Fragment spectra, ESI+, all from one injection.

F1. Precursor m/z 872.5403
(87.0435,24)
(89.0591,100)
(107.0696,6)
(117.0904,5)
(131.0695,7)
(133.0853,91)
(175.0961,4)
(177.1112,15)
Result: Assigned ions: 133.0853 C6H13O3+, 89.0591 C4H9O2+, 87.0435 C4H7O2+. Likely OCCOCCOCCOCCOCCOCCOCCOCCOCCOCCOCCOCCOCCOCCOCCOCCOCCOCCOCCO (C38H78O20, [M+NH4]+). Likely class: Organooxygen compounds. RT = 4.8 min.
Ranked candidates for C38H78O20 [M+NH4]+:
- OCCOCCOCCOCCOCCOCCOCCOCCOCCOCCOCCOCCOCCOCCOCCOCCOCCOCCOCCO (73%)
- something else (27%)

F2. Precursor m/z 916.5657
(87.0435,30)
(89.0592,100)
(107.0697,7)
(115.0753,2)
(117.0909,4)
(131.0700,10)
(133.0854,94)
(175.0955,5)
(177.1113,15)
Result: Assigned ions: 133.0854 C6H13O3+, 89.0592 C4H9O2+. Likely OCCOCCOCCOCCOCCOCCOCCOCCOCCOCCOCCOCCOCCOCCOCCOCCOCCOCCOCCOCCO (C40H82O21, [M+NH4]+). Likely class: Organooxygen compounds. RT = 4.9 min.
Ranked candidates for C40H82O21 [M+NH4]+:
- OCCOCCOCCOCCOCCOCCOCCOCCOCCOCCOCCOCCOCCOCCOCCOCCOCCOCCOCCOCCO (76%)
- something else (24%)

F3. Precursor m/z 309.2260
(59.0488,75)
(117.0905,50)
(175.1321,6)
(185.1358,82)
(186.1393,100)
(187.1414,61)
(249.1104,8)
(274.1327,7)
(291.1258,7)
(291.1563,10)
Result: Composition C15H33O6+; not identified further. This scan alone may not settle the call. RT = 5.0 min

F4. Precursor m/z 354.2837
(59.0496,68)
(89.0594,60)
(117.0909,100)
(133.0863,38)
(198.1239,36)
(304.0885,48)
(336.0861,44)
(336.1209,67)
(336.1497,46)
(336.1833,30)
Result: Composition C17H40NO6+; not identified further. This scan alone may not settle the call. RT = 5.0 min

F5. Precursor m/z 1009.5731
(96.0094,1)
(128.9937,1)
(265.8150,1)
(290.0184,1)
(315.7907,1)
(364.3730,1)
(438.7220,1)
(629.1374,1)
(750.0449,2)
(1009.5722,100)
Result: Ion formula probably C44H90NaO23+. This ion alone may not settle the call. RT = 5.1 min

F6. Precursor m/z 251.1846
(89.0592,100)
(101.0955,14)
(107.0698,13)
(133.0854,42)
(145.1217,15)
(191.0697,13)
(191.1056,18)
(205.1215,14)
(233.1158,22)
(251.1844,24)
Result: Main product ions: 133.0854 C6H13O3+, 89.0592 C4H9O2+. [M+H]+ of C12H26O5; a weak lead is Tetraethyleneglycol monobutyl ether, CCCCOCCOCCOCCOCCO or something close to it. Likely class: Organooxygen compounds. RT = 5.1 min.
Ranked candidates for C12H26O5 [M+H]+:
- Tetraethyleneglycol monobutyl ether, CCCCOCCOCCOCCOCCO (35%)
- something else (65%)

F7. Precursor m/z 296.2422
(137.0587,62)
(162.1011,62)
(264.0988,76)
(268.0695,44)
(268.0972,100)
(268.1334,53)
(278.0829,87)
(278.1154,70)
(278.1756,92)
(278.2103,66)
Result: Composition C14H34NO5+; not identified further. This scan alone may not settle the call. RT = 5.1 min

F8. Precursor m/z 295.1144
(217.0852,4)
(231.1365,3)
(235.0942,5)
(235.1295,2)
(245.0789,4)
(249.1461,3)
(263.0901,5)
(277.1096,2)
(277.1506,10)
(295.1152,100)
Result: Mass differences fit C2H4O2 to 235.0942. Ion formula probably C13H20NaO6+. RT = 5.2 min

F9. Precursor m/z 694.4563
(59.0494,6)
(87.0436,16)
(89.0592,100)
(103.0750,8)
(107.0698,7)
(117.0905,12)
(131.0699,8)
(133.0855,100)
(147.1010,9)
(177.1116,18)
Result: Fragment formulas: 133.0855 C6H13O3+, 89.0592 C4H9O2+. Ion C31H68NO15+, likely [M+NH4]+ of C31H64O15; structure open. Likely class: Organooxygen compounds. RT = 5.3 min

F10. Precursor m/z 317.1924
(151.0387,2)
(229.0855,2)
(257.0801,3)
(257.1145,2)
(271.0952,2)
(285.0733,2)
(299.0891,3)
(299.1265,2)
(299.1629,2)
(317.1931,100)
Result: Ion formula probably C14H30NaO6+. This ion alone may not settle the call. RT = 5.3 min

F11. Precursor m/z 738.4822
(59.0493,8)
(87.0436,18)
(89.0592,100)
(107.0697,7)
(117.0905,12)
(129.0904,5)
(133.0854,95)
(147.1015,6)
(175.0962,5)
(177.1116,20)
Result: Peaks explained: 177.1116 C8H17O4+, 133.0854 C6H13O3+, 89.0592 C4H9O2+. Ion C33H72NO16+, likely [M+NH4]+ of C33H68O16; structure open. Likely class: Organooxygen compounds. RT = 5.4 min.
Ranked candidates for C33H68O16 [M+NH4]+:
- CCCOCCOCCOCCOCCOCCOCCOCCOCCOCCOCCOCCOCCOCCOCCOCCO (20%)
- something else (80%)

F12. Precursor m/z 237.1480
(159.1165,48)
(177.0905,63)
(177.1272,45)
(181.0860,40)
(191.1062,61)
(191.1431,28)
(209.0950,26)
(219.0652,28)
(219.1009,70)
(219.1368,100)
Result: Mass differences fit H2O to 219.1368, C2H6O to 191.1062, C4H8 to 181.0860, C2H4O2 to 177.1272. Fragments: 219.1368 C14H19O2+, 191.1062 C12H15O2+, 177.0905 C11H13O2+. Ion C14H21O3+, likely [M+H]+ of C14H20O3; structure open. RT = 5.4 min

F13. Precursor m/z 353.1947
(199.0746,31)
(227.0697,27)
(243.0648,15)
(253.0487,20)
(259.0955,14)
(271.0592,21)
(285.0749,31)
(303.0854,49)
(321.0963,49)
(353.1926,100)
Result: Formula: undetermined. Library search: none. RT = 5.4 min

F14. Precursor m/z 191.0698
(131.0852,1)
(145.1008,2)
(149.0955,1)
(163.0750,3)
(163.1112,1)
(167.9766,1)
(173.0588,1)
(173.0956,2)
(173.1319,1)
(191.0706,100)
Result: Mass differences fit H2O to 173.0588, CO to 163.0750. Peaks explained: 173.0588 C11H9O2+, 163.0750 C10H11O2+. Ion formula probably C11H11O3+. RT = 5.6 min

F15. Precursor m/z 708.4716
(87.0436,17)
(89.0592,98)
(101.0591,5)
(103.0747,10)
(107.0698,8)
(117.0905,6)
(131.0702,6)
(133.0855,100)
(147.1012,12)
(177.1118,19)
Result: Peaks explained: 177.1118 C8H17O4+, 133.0855 C6H13O3+, 89.0592 C4H9O2+. Ion C32H70NO15+, likely [M+NH4]+ of C32H66O15; structure open. Likely class: Organooxygen compounds. RT = 5.6 min

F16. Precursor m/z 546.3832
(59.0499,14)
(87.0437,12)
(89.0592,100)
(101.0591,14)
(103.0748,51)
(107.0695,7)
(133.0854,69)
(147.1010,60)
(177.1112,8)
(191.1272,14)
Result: Ion formula probably C25H56NO11+. RT = 5.6 min.
Ranked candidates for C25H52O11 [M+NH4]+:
- CCCCOCCOCCOCCOCCOCCOCCOCCOCCOCCOCCOC (24%)
- something else (76%)

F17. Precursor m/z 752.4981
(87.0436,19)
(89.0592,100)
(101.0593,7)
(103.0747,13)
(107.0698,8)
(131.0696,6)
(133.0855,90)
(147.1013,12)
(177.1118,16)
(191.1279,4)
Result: Main product ions: 133.0855 C6H13O3+, 89.0592 C4H9O2+, 87.0436 C4H7O2+. Ion C34H74NO16+, likely [M+NH4]+ of C34H70O16; structure open. Likely class: Organooxygen compounds. RT = 5.7 min

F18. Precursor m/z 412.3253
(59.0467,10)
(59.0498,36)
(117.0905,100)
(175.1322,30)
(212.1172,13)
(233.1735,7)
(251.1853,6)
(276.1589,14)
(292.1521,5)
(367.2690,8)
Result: Fragment formulas: 251.1853 C12H27O5+, 175.1322 C9H19O3+, 117.0905 C6H13O2+, 59.0498 C3H7O+. Ion C20H46NO7+, likely [M+NH4]+ of C20H42O7; structure open. Likely class: Organooxygen compounds. RT = 5.7 min.
Ranked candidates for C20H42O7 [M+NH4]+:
- CCOC(C)COC(C)COC(C)COC(C)COC(C)COC(C)CO (34%)
- CCOCC(C)OCC(C)OCC(C)OCC(C)OCC(C)OCC(C)O (25%)
- something else (41%)

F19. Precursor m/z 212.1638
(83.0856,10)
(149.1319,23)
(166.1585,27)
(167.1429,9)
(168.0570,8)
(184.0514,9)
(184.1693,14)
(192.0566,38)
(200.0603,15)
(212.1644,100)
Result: Mass differences fit CO to 184.1693, CH3NO to 167.1429, CH2O2 to 166.1585. Assigned ions: 184.1693 C11H22NO+, 167.1429 C11H19O+, 166.1585 C11H20N+, 149.1319 C11H17+, 83.0856 C6H11+. Ion formula probably C12H22NO2+. RT = 5.8 min

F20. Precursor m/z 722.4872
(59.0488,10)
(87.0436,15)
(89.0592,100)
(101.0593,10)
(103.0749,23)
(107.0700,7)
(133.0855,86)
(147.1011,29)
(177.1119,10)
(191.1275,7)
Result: By mass alone: 147.1011 C7H15O3+, 133.0855 C6H13O3+, 103.0749 C5H11O2+, 89.0592 C4H9O2+, 87.0436 C4H7O2+. Commonly read as 133.0855 (polyethylene glycol unit), 89.0592 (polyethylene glycol unit), though other structures fit. Formula: undetermined. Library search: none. RT = 6.0 min

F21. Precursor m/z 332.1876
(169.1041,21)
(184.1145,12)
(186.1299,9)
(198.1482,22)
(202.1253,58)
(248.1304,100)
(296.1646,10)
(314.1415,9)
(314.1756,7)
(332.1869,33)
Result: Assigned ions: 248.1304 C11H22NO3S+, 202.1253 C10H20NOS+, 198.1482 C11H20NO2+. Ion C16H30NO4S+, likely [M+H]+ of C16H29NO4S; structure open. RT = 6.1 min

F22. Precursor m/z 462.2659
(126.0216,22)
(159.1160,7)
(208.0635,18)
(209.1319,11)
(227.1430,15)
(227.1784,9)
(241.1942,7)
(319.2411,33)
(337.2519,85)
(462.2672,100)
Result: Fragment formulas: 337.2519 C24H33O+, 319.2411 C24H31+. Ion formula probably C26H40NO4S+. RT = 6.2 min

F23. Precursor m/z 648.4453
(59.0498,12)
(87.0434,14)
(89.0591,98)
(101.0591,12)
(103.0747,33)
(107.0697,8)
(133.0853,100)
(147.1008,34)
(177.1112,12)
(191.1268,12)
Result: Tentative formulas, best first: C37H62NO8+ 0.80. Under C37H62NO8+: assigned ions: 147.1008 C7H15O3+, 103.0747 C5H11O2+. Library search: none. RT = 6.3 min

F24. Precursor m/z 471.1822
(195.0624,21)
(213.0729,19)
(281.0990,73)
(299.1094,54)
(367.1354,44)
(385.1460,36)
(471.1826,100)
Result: Likely CC(O)CC(=O)OC(C)CC(=O)OC(C)CC(=O)OC(C)CC(=O)OC(C)CC(=O)O (C20H32O11, [M+Na]+). Likely class: Carboxylic acids and derivatives. RT = 6.3 min.
Ranked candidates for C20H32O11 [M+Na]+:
- CC(O)CC(=O)OC(C)CC(=O)OC(C)CC(=O)OC(C)CC(=O)OC(C)CC(=O)O (78%)
- something else (22%)

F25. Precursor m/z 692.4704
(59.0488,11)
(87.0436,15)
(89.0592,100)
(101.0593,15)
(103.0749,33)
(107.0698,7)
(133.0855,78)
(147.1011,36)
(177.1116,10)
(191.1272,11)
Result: Tentative formulas, best first: C39H66NO9+ 0.83. Under C39H66NO9+: fragments: 191.1272 C9H19O4+, 147.1011 C7H15O3+, 103.0749 C5H11O2+, 101.0593 C5H9O2+, 87.0436 C4H7O2+, 59.0488 C3H7O+. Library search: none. RT = 6.3 min

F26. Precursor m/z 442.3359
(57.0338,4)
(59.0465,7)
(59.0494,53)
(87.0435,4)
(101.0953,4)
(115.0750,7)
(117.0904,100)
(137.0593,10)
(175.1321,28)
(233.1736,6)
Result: [M+NH4]+ of C21H44O8; best candidate, uncertain: PPG (7), CC(O)COC(C)COC(C)COC(C)COC(C)COC(C)COC(C)CO. Likely class: Organooxygen compounds. RT = 6.4 min.
Ranked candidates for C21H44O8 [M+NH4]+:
- PPG (7), CC(O)COC(C)COC(C)COC(C)COC(C)COC(C)COC(C)CO (50%)
- CC(O)COCC(C)OCC(C)OCC(C)OCC(C)OCC(C)OCC(C)O (6%)
- something else (44%)

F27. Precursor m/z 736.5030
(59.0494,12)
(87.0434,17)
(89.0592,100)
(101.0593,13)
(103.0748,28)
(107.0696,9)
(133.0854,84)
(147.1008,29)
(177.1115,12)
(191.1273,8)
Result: By mass alone: 147.1008 C7H15O3+, 133.0854 C6H13O3+, 103.0748 C5H11O2+, 89.0592 C4H9O2+, 87.0434 C4H7O2+. Commonly read as 133.0854 (polyethylene glycol unit), 89.0592 (polyethylene glycol unit), though other structures fit. Formula: undetermined. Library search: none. RT = 6.4 min

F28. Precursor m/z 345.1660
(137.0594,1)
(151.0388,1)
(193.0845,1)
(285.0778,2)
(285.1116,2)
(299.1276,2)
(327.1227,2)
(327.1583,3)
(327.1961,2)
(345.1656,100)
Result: Assigned ions: 193.0845 C11H13O3+, 151.0388 C8H7O3+, 137.0594 C8H9O2+. Ion formula probably C18H26NaO5+. RT = 6.4 min

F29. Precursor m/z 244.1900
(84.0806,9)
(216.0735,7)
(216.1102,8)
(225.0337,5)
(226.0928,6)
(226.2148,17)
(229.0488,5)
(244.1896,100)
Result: Ion formula probably C13H26NO3+. This scan alone may not settle the call. RT = 6.4 min

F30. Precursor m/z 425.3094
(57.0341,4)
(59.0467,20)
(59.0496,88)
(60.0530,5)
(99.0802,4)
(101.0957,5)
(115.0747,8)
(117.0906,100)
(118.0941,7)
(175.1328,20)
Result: Peaks explained: 175.1328 C9H19O3+, 117.0906 C6H13O2+, 115.0747 C6H11O2+, 59.0496 C3H7O+. [M+H]+ of C21H44O8; best candidate, uncertain: PPG (7), CC(O)COC(C)COC(C)COC(C)COC(C)COC(C)COC(C)CO. Likely class: Organooxygen compounds. RT = 6.4 min.
Ranked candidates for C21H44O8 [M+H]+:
- PPG (7), CC(O)COC(C)COC(C)COC(C)COC(C)COC(C)COC(C)CO (68%)
- something else (32%)

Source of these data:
Source given for the study: environmental samples
Instrument: LTQ Orbitrap Elite
Study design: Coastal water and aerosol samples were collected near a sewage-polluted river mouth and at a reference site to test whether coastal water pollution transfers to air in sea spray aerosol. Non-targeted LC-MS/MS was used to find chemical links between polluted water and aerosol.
Material: sea spray aerosol on filter
Dataset: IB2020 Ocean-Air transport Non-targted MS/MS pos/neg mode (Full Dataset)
